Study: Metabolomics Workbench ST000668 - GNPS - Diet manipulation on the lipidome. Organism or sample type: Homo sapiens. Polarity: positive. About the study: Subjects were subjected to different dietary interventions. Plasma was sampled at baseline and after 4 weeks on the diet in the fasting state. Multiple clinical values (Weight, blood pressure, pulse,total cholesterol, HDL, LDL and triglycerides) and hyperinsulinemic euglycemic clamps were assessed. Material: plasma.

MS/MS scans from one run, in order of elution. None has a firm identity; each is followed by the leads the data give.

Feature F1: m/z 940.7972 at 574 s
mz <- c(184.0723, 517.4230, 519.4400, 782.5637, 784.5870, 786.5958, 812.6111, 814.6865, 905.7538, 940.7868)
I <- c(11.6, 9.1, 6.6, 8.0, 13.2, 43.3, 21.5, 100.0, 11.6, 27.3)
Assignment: Tentative composition C59H106NO7+. This scan alone may not settle the call. (p = 0.81).
Fragment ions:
- m/z 184.0723 C9H12O4+•
- m/z 517.4230 C33H57O4+
- m/z 519.4400 C33H59O4+
- m/z 814.6865 C51H92NO6+
- m/z 905.7538 C59H101O6+ loss of H2O + NH3
- m/z 940.7868 C59H106NO7+ precursor

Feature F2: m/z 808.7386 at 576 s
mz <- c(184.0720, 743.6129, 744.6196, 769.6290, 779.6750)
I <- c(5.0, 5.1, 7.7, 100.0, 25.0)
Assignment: Tentative composition C50H98NO6+. Much of the strong signal is not assigned to this ion.

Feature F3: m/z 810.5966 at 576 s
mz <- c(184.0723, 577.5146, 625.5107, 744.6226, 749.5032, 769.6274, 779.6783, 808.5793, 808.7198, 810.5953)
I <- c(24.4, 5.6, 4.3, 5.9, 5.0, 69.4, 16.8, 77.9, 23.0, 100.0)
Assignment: Tentative composition C46H85NO8P+.

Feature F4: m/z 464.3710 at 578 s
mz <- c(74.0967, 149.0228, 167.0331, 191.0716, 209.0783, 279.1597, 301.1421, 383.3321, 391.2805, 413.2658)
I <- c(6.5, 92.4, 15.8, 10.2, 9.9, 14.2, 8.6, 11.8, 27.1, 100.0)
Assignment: Tentative composition C28H50NO4+. This scan alone may not settle the call.

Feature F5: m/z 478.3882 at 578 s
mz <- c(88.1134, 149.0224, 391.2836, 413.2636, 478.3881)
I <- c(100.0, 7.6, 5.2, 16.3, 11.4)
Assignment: Tentative composition C29H52NO4+. This scan alone may not settle the call.

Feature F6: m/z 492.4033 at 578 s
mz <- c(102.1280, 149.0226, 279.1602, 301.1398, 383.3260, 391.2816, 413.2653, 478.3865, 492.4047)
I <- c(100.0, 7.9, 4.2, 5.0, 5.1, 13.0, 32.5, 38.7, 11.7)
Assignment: Tentative composition C30H54NO4+. (p = 0.50).
Fragment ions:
- m/z 102.1280 C6H16N+
- m/z 149.0226 C8H5O3+
- m/z 279.1602 C16H23O4+
- m/z 391.2816 C24H39O4+
- m/z 478.3865 C29H52NO4+ loss of CH2
- m/z 492.4047 C30H54NO4+ precursor

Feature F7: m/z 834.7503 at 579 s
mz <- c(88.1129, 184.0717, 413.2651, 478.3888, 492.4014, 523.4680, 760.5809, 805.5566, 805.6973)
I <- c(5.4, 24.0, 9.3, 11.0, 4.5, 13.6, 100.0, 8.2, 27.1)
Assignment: Tentative composition C52H100NO6+. Much of the strong signal is not assigned to this ion.

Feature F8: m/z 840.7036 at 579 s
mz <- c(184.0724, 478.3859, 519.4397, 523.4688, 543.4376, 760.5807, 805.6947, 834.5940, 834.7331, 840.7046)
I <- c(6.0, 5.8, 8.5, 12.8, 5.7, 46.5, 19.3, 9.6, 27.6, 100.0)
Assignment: Tentative composition C53H94NO6+.

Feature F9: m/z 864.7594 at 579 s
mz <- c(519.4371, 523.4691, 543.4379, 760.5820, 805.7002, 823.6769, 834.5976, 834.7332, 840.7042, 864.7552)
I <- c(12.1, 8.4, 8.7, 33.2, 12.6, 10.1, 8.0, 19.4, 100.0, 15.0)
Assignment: Tentative composition C53H102NO7+. This scan alone may not settle the call. Much of the strong signal is not assigned to this ion.

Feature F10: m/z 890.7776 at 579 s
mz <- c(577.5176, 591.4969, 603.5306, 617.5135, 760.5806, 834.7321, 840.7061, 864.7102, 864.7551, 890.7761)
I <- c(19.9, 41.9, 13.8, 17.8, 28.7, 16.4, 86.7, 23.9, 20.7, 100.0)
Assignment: Ion formula C55H104NO7+; adduct and structure open. This scan alone may not settle the call.

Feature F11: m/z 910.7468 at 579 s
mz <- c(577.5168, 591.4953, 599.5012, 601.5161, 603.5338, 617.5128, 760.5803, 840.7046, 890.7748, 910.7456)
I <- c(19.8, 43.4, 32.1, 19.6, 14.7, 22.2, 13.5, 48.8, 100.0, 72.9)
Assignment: Tentative composition C57H100NO7+. (p = 0.86).
Fragment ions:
- m/z 577.5168 C37H69O4+
- m/z 591.4953 C37H67O5+
- m/z 599.5012 C39H67O4+
- m/z 601.5161 C39H69O4+
- m/z 603.5338 C39H71O4+
- m/z 617.5128 C39H69O5+
- m/z 840.7046 C53H94NO6+ loss of C4H6O
- m/z 910.7456 C57H100NO7+ precursor

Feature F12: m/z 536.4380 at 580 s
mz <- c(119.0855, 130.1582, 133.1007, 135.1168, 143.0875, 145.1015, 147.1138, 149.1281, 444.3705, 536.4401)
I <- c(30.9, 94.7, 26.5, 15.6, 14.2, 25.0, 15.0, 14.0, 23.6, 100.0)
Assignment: Fragments with one fitting formula: 149.1281 C6H17N2O2+, 145.1015 C11H13+, 135.1168 C10H15+, 133.1007 C10H13+, 130.1582 C8H20N+, 119.0855 C9H11+. Formula: undetermined. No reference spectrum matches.

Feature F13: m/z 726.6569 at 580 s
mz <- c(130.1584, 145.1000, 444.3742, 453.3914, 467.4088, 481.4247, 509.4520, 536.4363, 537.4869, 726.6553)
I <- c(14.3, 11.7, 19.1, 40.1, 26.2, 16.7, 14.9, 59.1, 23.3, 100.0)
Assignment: Tentative composition C44H88NO6+. Likely class: Glycerolipids. (p = 0.86).
Fragment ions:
- m/z 145.1000 C11H13+
- m/z 453.3914 C28H53O4+
- m/z 467.4088 C29H55O4+
- m/z 481.4247 C30H57O4+
- m/z 509.4520 C32H61O4+
- m/z 537.4869 C34H65O4+
- m/z 726.6553 C44H88NO6+ precursor

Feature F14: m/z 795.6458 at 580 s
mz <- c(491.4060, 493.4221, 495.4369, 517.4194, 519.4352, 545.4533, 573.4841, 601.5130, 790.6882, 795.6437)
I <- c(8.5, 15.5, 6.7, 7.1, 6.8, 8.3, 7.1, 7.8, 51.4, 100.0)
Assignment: Tentative composition C49H88NaO6+. (p = 0.53).
Fragment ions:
- m/z 517.4194 C31H58NaO4+
- m/z 519.4352 C31H60NaO4+
- m/z 601.5130 C37H70NaO4+
- m/z 795.6437 C49H88NaO6+ precursor

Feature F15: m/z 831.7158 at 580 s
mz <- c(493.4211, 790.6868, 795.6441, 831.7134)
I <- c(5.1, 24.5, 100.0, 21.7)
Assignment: Ion formula C51H95N2O6+; adduct and structure open. Another ion of the same compound would help confirm this. Much of the strong signal is not assigned to this ion.

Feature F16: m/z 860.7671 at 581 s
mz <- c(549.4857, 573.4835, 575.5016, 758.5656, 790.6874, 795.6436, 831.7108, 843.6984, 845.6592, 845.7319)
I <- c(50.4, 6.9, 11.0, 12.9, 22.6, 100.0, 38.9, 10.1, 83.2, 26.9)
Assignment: Tentative composition C54H102NO6+. This scan alone may not settle the call. Much of the strong signal is not assigned to this ion.

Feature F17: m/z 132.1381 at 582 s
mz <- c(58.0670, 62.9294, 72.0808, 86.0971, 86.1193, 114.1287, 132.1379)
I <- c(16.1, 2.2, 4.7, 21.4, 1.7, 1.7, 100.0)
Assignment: C7H18NO+; most likely C7H17NO as [M+H]+. No structure assigned. (p = 0.88).
Fragment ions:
- m/z 72.0808 C4H10N+ loss of C3H8O
- m/z 86.0971 C5H12N+ loss of C2H6O
- m/z 114.1287 C7H16N+ loss of H2O
- m/z 132.1379 C7H18NO+ precursor

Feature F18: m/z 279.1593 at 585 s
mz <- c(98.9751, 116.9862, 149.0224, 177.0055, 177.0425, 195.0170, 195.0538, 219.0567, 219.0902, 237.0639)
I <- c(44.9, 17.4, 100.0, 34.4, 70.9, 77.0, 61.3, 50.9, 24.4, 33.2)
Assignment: C16H23O4+; most likely C16H22O4 as [M+H]+. No structure assigned. Much of the strong signal is not assigned to this ion.

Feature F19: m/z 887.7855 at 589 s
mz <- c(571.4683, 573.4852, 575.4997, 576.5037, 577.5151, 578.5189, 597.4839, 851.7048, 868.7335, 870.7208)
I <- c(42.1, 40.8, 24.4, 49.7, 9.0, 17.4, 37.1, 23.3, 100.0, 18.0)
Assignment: Ion formula C56H104NO6+; adduct and structure open. The selected precursor is its M+1 isotope peak.

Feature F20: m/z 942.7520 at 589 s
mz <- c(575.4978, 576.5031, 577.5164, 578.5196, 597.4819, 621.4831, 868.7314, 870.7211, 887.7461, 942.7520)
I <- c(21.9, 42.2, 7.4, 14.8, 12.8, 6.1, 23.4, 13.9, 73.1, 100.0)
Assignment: Tentative composition C61H100NO6+.

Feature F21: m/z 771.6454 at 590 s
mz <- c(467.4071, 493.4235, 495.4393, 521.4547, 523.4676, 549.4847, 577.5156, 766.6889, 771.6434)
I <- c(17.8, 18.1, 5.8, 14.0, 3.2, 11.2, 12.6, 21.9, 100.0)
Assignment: Ion formula C47H88NaO6+; adduct and structure open. Another ion of the same compound would help confirm this. (p = 0.91)

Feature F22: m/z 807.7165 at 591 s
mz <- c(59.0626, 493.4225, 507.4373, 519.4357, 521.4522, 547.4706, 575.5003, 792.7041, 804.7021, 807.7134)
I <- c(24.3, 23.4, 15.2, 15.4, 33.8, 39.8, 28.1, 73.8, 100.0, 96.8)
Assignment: Tentative composition C49H95N2O6+. Another ion of the same compound would help confirm this.

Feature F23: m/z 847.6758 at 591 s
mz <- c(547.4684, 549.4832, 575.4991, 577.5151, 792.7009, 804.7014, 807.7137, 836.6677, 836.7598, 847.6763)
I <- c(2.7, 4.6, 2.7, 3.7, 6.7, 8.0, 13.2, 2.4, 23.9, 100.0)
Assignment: Tentative composition C53H92NaO6+. This scan alone may not settle the call.

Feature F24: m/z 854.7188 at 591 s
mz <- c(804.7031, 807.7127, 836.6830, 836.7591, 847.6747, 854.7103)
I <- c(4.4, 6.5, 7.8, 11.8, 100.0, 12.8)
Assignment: Tentative composition C54H96NO6+. This scan alone may not settle the call. Much of the strong signal is not assigned to this ion.

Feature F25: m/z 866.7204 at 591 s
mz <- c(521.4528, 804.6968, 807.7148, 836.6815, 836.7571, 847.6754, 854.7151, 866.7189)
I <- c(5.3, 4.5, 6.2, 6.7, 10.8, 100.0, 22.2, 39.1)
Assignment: Tentative composition C55H96NO6+. Much of the strong signal is not assigned to this ion.

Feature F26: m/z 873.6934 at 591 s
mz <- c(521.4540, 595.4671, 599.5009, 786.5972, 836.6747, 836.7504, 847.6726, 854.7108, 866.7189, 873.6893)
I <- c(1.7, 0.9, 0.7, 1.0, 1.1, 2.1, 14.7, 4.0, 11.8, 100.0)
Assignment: Ion formula C55H94NaO6+; adduct and structure open. This scan alone may not settle the call.

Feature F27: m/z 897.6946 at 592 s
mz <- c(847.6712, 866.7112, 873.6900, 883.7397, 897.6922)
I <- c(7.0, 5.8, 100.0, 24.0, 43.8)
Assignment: Tentative composition C57H94NaO6+. This scan alone may not settle the call.

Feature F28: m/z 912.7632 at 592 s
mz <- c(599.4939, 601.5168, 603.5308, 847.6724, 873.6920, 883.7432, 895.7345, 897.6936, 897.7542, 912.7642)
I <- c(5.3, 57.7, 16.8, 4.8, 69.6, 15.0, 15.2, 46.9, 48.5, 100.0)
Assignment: Tentative composition C57H102NO7+. This scan alone may not settle the call.

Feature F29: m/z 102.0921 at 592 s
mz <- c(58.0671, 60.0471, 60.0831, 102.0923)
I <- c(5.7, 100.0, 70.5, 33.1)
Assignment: Tentative composition C5H12NO+.

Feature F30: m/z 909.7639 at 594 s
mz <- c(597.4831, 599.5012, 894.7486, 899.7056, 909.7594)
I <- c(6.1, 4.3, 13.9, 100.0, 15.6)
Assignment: Tentative composition C57H101N2O6+. Another ion of the same compound would help confirm this. Much of the strong signal is not assigned to this ion.

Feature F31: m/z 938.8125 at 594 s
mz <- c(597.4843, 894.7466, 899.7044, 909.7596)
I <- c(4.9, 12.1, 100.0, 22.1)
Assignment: Tentative composition C60H108NO6+. This scan alone may not settle the call. Much of the strong signal is not assigned to this ion.

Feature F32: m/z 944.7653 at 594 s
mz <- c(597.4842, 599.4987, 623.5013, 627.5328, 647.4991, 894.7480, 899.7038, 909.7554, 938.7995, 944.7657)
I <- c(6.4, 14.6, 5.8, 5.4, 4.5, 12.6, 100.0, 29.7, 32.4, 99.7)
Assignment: Ion formula C61H102NO6+; adduct and structure open.

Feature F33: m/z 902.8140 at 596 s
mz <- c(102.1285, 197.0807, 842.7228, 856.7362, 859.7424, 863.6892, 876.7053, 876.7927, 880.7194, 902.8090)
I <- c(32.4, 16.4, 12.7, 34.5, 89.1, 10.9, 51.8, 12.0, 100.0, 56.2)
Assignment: Tentative composition C57H108NO6+. Much of the strong signal is not assigned to this ion.

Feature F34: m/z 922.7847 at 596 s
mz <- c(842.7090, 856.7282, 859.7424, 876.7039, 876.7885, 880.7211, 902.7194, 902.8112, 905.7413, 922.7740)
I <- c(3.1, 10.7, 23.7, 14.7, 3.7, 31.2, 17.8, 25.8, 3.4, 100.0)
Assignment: Tentative composition C59H104NO6+.
